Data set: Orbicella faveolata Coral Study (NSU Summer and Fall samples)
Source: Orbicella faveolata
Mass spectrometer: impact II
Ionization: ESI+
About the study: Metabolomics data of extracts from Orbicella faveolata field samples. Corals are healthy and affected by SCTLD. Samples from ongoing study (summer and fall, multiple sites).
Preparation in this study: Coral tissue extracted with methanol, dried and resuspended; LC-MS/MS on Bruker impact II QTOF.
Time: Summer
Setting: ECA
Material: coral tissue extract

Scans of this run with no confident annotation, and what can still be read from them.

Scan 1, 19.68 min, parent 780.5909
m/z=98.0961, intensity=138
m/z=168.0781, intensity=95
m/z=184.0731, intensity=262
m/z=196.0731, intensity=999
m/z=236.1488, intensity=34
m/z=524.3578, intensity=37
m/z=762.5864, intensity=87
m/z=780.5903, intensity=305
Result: Tentative composition C45H83NO7P+.
Peaks: 780.5903 = precursor | 196.0731 = C6H15NO4P+ | 168.0781 = C5H15NO3P+ | 98.0961 = C6H12N+

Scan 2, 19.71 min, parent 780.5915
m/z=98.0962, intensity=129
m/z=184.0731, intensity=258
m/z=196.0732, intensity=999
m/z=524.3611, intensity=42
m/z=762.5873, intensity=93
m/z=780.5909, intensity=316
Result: Tentative composition C45H83NO7P+.
Peaks: 780.5909 = precursor | 196.0732 = C6H15NO4P+ | 98.0962 = C6H12N+

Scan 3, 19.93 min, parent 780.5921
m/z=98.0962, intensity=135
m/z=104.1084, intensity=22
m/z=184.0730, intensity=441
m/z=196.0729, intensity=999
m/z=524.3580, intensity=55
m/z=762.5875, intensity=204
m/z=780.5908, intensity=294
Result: Tentative composition C45H83NO7P+.
Peaks: 780.5908 = precursor | 196.0729 = C6H15NO4P+ | 98.0962 = C6H12N+

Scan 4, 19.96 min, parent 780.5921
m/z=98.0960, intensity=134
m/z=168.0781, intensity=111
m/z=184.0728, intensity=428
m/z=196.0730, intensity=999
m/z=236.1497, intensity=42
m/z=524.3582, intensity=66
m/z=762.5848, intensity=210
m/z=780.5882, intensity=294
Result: Tentative composition C45H83NO7P+.
Peaks: 780.5882 = precursor | 196.0730 = C6H15NO4P+ | 168.0781 = C5H15NO3P+ | 98.0960 = C6H12N+

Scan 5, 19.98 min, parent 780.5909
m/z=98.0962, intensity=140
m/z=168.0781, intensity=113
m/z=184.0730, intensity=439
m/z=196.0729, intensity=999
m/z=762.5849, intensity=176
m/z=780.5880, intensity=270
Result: Tentative composition C45H83NO7P+.
Peaks: 780.5880 = precursor | 196.0729 = C6H15NO4P+ | 168.0781 = C5H15NO3P+ | 98.0962 = C6H12N+

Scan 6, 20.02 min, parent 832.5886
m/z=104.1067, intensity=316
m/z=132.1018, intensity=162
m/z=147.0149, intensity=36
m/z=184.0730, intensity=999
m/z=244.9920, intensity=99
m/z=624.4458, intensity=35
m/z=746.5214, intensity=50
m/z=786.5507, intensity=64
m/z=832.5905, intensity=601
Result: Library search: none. No confident formula. Fragments with one fitting formula: 132.1018 C6H14NO2+, 104.1067 C5H14NO+. Often a marker: 104.1067 (choline); isomers are possible.

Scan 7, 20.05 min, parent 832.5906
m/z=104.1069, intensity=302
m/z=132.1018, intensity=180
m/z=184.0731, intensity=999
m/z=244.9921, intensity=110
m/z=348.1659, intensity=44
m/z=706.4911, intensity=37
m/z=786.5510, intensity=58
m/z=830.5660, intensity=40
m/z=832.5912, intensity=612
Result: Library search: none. No confident formula. Fragments with one fitting formula: 132.1018 C6H14NO2+, 104.1069 C5H14NO+. Often a marker: 104.1069 (choline); isomers are possible.

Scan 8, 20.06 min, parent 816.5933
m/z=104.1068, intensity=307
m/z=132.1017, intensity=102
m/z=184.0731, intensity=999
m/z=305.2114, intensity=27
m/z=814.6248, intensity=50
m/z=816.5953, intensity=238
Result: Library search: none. No confident formula. Fragments with one fitting formula: 132.1017 C6H14NO2+, 104.1068 C5H14NO+. Often a marker: 104.1068 (choline); isomers are possible.

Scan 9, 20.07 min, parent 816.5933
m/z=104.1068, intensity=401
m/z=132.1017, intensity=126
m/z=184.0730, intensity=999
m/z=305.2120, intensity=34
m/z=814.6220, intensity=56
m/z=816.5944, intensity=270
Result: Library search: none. No confident formula. Fragments with one fitting formula: 132.1017 C6H14NO2+, 104.1068 C5H14NO+. Often a marker: 104.1068 (choline); isomers are possible.

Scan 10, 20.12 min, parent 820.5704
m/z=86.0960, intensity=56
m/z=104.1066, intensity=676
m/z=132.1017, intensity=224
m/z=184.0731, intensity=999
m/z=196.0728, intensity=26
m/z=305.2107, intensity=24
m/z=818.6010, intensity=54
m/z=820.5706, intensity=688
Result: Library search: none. No confident formula. Fragments with one fitting formula: 132.1017 C6H14NO2+, 104.1066 C5H14NO+, 86.0960 C5H12N+. Often a marker: 104.1066 (choline); isomers are possible.

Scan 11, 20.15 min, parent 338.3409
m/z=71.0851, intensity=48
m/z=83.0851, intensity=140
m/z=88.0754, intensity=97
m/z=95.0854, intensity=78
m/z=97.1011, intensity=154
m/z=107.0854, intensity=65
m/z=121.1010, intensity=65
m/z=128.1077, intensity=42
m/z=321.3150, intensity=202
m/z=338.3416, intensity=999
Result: Tentatively the lipid FA 22:1 amide (C22H43NO, [M+H]+).
Peaks: 338.3416 = precursor | 321.3150 = C22H41O+ loss of NH3 | 121.1010 = C9H13+ | 107.0854 = C8H11+ | 97.1011 = C7H13+ | 95.0854 = C7H11+ | 88.0754 = C4H10NO+ | 83.0851 = C6H11+ | 71.0851 = C5H11+

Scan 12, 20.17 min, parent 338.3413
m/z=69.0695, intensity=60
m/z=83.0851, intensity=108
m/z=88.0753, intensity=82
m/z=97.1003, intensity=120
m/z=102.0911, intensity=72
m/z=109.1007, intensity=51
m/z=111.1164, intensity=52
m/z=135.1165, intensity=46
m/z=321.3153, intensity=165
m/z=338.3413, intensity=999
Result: Tentatively the lipid FA 22:1 amide (C22H43NO, [M+H]+).
Peaks: 338.3413 = precursor | 321.3153 = C22H41O+ loss of NH3 | 135.1165 = C10H15+ | 111.1164 = C8H15+ | 109.1007 = C8H13+ | 102.0911 = C5H12NO+ | 97.1003 = C7H13+ | 88.0753 = C4H10NO+ | 83.0851 = C6H11+ | 69.0695 = C5H9+

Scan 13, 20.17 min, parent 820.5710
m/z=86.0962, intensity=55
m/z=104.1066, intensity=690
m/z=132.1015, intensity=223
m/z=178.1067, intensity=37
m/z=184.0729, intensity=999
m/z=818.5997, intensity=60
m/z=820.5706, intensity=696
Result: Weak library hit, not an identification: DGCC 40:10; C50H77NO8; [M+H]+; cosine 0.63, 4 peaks. No confident formula. Fragments with one fitting formula: 132.1015 C6H14NO2+, 104.1066 C5H14NO+, 86.0962 C5H12N+. Often a marker: 104.1066 (choline); isomers are possible.

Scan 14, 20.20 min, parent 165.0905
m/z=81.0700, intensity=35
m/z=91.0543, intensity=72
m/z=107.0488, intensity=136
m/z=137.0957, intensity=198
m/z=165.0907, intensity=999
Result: Likely formula C10H12O2 ([M+H]+, ion C10H13O2+).
Peaks: 165.0907 = precursor | 137.0957 = C9H13O+ loss of CO | 107.0488 = C7H7O+ loss of C3H6O | 91.0543 = C7H7+ loss of C3H6O2 | 81.0700 = C6H9+ loss of C4H4O2
Possible structures for C10H12O2 [M+H]+ (probability): 5-(furan-3-yl)-2-methylpent-3-enal, CC(C=O)C=CCc1ccoc1, p=12% | 3-methoxy-2,4-dimethylbenzaldehyde, COc1c(C)ccc(C=O)c1C, p=4% | something else, p=84%

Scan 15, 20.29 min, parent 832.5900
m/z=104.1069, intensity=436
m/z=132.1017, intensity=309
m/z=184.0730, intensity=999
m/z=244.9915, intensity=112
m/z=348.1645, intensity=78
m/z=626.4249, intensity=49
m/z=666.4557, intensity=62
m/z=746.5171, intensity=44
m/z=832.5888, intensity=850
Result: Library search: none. No confident formula. Fragments with one fitting formula: 132.1017 C6H14NO2+, 104.1069 C5H14NO+. Often a marker: 104.1069 (choline); isomers are possible.

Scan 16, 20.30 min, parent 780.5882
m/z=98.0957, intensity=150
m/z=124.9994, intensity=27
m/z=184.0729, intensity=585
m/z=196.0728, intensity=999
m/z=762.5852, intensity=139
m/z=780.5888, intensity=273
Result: Tentative composition C45H83NO7P+. Likely class: Glycerophospholipids.
Peaks: 780.5888 = precursor | 196.0728 = C6H15NO4P+ | 98.0957 = C6H12N+

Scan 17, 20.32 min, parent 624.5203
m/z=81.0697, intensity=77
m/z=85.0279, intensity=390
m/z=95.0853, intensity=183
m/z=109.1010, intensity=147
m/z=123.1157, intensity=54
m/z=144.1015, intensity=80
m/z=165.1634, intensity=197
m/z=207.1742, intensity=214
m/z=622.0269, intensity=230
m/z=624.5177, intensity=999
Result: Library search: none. No confident formula. Fragments with one fitting formula: 165.1634 C12H21+, 144.1015 C7H14NO2+, 123.1157 C9H15+, 109.1010 C8H13+, 95.0853 C7H11+, 85.0279 C4H5O2+, 81.0697 C6H9+.

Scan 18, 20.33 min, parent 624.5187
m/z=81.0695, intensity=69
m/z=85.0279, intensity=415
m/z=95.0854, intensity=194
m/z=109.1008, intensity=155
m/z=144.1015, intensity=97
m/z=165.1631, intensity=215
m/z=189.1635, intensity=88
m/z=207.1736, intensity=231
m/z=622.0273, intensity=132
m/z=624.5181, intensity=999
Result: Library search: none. Ranked ion formulas (unconfirmed): C37H70NO6+ (93% of fragment height). Under C37H70NO6+: main product ions: 207.1736 C14H23O+, 189.1635 C14H21+, 165.1631 C12H21+, 109.1008 C8H13+, 95.0854 C7H11+, 85.0279 C4H5O2+, 81.0695 C6H9+.

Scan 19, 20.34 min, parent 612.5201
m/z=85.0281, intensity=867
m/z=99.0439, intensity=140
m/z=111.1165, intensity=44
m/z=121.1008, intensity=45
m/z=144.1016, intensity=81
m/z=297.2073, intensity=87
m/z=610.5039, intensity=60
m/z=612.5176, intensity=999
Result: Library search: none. Ranked ion formulas (unconfirmed): C36H70NO6+ (100% of fragment height). Under C36H70NO6+: assigned ions: 121.1008 C9H13+, 111.1165 C8H15+, 99.0439 C5H7O2+, 85.0281 C4H5O2+.

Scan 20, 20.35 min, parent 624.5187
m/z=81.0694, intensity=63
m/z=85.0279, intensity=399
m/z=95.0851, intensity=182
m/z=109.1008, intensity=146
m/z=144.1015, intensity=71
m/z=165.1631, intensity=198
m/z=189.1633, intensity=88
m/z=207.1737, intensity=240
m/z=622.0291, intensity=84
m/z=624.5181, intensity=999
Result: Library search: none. Ranked ion formulas (unconfirmed): C37H70NO6+ (94% of fragment height). Under C37H70NO6+: assigned ions: 207.1737 C14H23O+, 189.1633 C14H21+, 165.1631 C12H21+, 109.1008 C8H13+, 95.0851 C7H11+, 85.0279 C4H5O2+, 81.0694 C6H9+.

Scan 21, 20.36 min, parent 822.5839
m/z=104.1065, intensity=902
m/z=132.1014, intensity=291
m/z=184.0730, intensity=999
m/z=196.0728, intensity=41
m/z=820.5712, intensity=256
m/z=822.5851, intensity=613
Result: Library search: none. No confident formula. Fragments with one fitting formula: 132.1014 C6H14NO2+, 104.1065 C5H14NO+. Often a marker: 104.1065 (choline); isomers are possible.

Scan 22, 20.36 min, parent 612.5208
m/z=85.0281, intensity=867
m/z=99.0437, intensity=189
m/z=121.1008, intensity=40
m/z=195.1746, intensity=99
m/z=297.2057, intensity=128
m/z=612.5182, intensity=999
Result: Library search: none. Ranked ion formulas (unconfirmed): C36H70NO6+ (86% of fragment height). Fragments with one fitting formula: 99.0437 C5H7O2+, 85.0281 C4H5O2+.

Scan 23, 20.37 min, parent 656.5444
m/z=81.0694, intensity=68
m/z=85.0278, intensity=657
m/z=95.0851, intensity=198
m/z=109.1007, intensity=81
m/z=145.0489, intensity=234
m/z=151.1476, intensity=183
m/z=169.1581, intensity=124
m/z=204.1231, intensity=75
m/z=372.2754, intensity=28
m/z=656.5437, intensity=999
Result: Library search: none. No confident formula. Fragments with one fitting formula: 169.1581 C11H21O+, 151.1476 C11H19+, 109.1007 C8H13+, 95.0851 C7H11+, 85.0278 C4H5O2+, 81.0694 C6H9+.

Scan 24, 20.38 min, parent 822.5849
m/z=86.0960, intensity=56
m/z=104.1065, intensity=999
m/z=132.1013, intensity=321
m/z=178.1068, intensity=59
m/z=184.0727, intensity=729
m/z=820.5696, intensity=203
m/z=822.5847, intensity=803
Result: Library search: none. No confident formula. Fragments with one fitting formula: 132.1013 C6H14NO2+, 104.1065 C5H14NO+, 86.0960 C5H12N+. Often a marker: 104.1065 (choline); isomers are possible.

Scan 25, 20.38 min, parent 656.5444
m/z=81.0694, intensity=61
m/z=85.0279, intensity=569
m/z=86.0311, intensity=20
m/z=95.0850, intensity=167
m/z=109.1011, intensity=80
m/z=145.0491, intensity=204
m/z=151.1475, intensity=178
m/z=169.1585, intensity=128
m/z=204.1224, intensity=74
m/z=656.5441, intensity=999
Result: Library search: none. No confident formula. Fragments with one fitting formula: 169.1585 C11H21O+, 151.1475 C11H19+, 145.0491 C6H9O4+, 109.1011 C8H13+, 95.0850 C7H11+, 85.0279 C4H5O2+, 81.0694 C6H9+.

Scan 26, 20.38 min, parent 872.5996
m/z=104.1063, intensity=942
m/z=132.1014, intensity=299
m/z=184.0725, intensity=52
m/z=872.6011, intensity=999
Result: Tentative composition C54H82NO8+.
Peaks: 872.6011 = precursor | 132.1014 = C6H14NO2+ | 104.1063 = C5H14NO+

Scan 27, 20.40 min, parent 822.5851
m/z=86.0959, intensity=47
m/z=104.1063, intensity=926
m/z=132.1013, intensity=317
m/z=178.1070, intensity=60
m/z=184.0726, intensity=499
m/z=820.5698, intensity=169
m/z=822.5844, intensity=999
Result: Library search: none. No confident formula. Fragments with one fitting formula: 132.1013 C6H14NO2+, 104.1063 C5H14NO+, 86.0959 C5H12N+. Often a marker: 104.1063 (choline); isomers are possible.

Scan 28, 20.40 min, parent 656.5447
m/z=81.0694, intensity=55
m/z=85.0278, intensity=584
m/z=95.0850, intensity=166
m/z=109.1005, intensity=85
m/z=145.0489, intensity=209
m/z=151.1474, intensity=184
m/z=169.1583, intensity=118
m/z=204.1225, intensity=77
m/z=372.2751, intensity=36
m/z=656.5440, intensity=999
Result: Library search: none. No confident formula. Fragments with one fitting formula: 169.1583 C11H21O+, 151.1474 C11H19+, 109.1005 C8H13+, 95.0850 C7H11+, 85.0278 C4H5O2+, 81.0694 C6H9+.

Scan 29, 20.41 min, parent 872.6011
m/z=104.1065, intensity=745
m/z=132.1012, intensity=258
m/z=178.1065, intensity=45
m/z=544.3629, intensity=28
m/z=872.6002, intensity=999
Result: Tentative composition C54H82NO8+.
Peaks: 872.6002 = precursor | 178.1065 = C7H16NO4+ | 132.1012 = C6H14NO2+ | 104.1065 = C5H14NO+

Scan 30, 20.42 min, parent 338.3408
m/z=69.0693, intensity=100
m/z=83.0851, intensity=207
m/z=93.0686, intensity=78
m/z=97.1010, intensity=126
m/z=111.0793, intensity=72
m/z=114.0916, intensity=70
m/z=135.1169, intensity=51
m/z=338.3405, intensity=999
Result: Likely formula C22H43NO ([M+H]+, ion C22H44NO+).
Peaks: 338.3405 = precursor | 135.1169 = C10H15+ | 114.0916 = C6H12NO+ | 111.0793 = C7H11O+ | 97.1010 = C7H13+ | 93.0686 = C7H9+ | 83.0851 = C6H11+ | 69.0693 = C5H9+

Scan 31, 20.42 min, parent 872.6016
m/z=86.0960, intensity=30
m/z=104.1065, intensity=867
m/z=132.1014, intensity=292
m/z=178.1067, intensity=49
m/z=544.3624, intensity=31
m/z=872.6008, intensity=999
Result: Tentative composition C54H82NO8+.
Peaks: 872.6008 = precursor | 178.1067 = C7H16NO4+ | 132.1014 = C6H14NO2+ | 104.1065 = C5H14NO+

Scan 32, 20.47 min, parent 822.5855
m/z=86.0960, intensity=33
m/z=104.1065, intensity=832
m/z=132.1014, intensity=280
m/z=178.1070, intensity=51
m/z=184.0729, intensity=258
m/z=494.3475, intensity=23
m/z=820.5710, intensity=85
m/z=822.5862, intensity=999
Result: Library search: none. No confident formula. Fragments with one fitting formula: 132.1014 C6H14NO2+, 104.1065 C5H14NO+. Often a marker: 104.1065 (choline); isomers are possible.

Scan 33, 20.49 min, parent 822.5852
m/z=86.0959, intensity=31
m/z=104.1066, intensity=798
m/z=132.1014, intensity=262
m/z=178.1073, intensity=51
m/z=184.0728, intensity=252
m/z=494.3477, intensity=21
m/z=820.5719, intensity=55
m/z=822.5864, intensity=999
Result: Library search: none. No confident formula. Fragments with one fitting formula: 132.1014 C6H14NO2+, 104.1066 C5H14NO+. Often a marker: 104.1066 (choline); isomers are possible.

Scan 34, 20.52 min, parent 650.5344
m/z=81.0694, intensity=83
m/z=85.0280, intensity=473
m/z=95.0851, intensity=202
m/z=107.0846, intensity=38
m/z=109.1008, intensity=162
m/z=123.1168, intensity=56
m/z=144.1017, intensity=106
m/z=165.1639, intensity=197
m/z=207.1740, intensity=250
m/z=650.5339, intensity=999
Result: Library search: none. Ranked ion formulas (unconfirmed): C39H72NO6+ (100% of fragment height). Under C39H72NO6+: fragment formulas: 207.1740 C14H23O+, 165.1639 C12H21+, 123.1168 C9H15+, 109.1008 C8H13+, 107.0846 C8H11+, 95.0851 C7H11+, 85.0280 C4H5O2+, 81.0694 C6H9+.
